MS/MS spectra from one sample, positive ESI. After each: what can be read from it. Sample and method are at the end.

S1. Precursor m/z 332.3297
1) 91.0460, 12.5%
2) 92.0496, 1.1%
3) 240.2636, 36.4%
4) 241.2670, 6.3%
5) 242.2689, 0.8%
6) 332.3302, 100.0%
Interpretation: Ion formula C23H42N+; adduct and structure open. This scan alone may not settle the call. RT 26 s. Collision energy 15.

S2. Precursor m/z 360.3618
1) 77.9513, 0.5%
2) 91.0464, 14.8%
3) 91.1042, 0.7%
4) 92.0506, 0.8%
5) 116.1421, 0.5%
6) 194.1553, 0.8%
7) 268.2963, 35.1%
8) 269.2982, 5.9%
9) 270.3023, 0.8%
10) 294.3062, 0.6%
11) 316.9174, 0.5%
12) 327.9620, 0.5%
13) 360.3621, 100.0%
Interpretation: [M]+ of C25H46N; a weak lead is Cetalkonium, CCCCCCCCCCCCCCCC[N+](C)(C)Cc1ccccc1 or something close to it. Confidence 0.67. RT 26 s. Collision energy 15.
Assigned peaks: 360.3621: C25H46N+ precursor; 268.2963: C18H38N+ (C7H8 lost)
Ranked candidates for C25H46N [M]+: Cetalkonium, CCCCCCCCCCCCCCCC[N+](C)(C)Cc1ccccc1, p=0.67; something else, p=0.33

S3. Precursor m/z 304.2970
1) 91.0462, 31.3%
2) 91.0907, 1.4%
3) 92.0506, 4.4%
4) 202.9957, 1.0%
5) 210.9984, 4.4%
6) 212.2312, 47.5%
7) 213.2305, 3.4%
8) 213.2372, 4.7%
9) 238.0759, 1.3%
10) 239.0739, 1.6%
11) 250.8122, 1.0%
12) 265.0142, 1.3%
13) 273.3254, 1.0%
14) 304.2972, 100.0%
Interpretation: Ion formula C21H38N+; adduct and structure open. RT 26 s. Collision energy 15.

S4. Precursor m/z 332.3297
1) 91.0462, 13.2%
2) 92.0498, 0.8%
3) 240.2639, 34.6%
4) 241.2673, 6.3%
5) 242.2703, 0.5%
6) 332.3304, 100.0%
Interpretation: Ion formula C23H42N+; adduct and structure open. This scan alone may not settle the call. RT 28 s. Collision energy 15.

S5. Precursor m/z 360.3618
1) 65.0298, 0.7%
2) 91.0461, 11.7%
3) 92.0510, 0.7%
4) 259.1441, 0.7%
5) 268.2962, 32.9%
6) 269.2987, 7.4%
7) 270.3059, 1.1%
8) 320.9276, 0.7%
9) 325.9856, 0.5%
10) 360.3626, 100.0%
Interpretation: [M]+ of C25H46N; a weak lead is Cetalkonium, CCCCCCCCCCCCCCCC[N+](C)(C)Cc1ccccc1 or something close to it. Confidence 0.67. RT 28 s. Collision energy 15.
Assigned peaks: 360.3626: C25H46N+ precursor; 268.2962: C18H38N+ (C7H8 lost)
Ranked candidates for C25H46N [M]+: Cetalkonium, CCCCCCCCCCCCCCCC[N+](C)(C)Cc1ccccc1, p=0.67; something else, p=0.33

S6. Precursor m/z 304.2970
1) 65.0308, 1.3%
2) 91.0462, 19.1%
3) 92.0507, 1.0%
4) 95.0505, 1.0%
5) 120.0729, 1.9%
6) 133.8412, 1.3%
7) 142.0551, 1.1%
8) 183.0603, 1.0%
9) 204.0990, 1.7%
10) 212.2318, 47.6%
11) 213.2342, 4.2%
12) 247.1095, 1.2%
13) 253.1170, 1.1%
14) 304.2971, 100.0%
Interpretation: Ion formula C21H38N+; adduct and structure open. RT 29 s. Collision energy 15.

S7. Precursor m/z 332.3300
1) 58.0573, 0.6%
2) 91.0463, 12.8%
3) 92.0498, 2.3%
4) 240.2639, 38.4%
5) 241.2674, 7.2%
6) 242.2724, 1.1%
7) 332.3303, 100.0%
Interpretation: Ion formula C23H42N+; adduct and structure open. This scan alone may not settle the call. RT 29 s. Collision energy 15.

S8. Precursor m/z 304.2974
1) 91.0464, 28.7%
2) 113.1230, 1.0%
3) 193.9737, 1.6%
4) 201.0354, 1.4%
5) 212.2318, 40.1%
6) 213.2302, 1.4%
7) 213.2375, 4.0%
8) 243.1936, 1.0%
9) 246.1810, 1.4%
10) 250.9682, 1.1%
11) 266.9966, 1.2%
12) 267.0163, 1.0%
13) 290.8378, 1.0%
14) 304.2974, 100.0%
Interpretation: Ion formula C21H38N+; adduct and structure open. This scan alone may not settle the call. RT 30 s. Collision energy 15.

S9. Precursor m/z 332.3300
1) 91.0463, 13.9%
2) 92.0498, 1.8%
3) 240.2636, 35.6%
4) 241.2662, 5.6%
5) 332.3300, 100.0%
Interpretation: Ion formula C23H42N+; adduct and structure open. This scan alone may not settle the call. RT 30 s. Collision energy 15.

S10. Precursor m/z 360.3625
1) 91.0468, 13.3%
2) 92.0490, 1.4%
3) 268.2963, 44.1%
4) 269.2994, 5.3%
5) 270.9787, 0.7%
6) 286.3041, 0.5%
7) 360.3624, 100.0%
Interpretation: [M]+ of C25H46N; a weak lead is Cetalkonium, CCCCCCCCCCCCCCCC[N+](C)(C)Cc1ccccc1 or something close to it. Confidence 0.67. RT 30 s. Collision energy 15.
Assigned peaks: 360.3624: C25H46N+ precursor; 268.2963: C18H38N+ (C7H8 lost)
Ranked candidates for C25H46N [M]+: Cetalkonium, CCCCCCCCCCCCCCCC[N+](C)(C)Cc1ccccc1, p=0.67; something else, p=0.33

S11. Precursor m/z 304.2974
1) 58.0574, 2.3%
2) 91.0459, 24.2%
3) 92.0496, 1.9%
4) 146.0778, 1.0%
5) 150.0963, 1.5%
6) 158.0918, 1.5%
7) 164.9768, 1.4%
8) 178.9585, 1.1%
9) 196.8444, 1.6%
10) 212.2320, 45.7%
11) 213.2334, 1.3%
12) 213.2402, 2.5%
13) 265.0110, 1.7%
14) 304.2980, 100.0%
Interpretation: Ion formula C21H38N+; adduct and structure open. This scan alone may not settle the call. RT 30 s. Collision energy 15.

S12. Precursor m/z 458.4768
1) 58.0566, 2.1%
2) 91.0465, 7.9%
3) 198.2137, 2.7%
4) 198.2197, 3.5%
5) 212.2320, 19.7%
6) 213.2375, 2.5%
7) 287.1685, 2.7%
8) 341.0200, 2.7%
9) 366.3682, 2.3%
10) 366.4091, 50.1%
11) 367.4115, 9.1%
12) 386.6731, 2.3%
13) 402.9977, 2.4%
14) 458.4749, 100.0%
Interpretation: Tentative composition C32H60N+. This scan alone may not settle the call. Confidence 0.66. RT 31 s. Collision energy 15.
Assigned peaks: 458.4749: C32H60N+ precursor; 366.4091: C25H52N+ (C7H8 lost); 198.2197: C13H28N+
Ranked candidates for C32H60N [M]+: benzyl-didodecyl-methylazanium, CCCCCCCCCCCC[N+](C)(CCCCCCCCCCCC)Cc1ccccc1, p=0.47; something else, p=0.53

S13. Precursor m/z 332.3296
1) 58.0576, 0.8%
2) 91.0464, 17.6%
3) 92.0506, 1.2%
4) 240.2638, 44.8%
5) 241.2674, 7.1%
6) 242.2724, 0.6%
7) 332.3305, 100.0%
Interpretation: Ion formula C23H42N+; adduct and structure open. This scan alone may not settle the call. RT 31 s. Collision energy 15.

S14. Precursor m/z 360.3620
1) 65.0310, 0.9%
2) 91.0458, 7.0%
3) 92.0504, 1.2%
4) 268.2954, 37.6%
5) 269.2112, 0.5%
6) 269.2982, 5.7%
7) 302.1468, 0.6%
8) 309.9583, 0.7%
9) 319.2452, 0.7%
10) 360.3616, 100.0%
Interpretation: Ion formula C25H46N+; adduct and structure open. This scan alone may not settle the call. RT 31 s. Collision energy 15.

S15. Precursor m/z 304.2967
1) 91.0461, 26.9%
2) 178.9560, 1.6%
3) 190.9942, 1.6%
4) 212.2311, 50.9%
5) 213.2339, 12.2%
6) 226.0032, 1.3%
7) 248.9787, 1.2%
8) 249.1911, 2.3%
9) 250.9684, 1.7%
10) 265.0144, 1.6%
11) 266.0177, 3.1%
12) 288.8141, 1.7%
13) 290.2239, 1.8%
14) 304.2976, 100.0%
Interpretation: Ion formula C21H38N+; adduct and structure open. This scan alone may not settle the call. RT 32 s. Collision energy 15.

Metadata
Acquired on: Waters SYNAPT G2-S
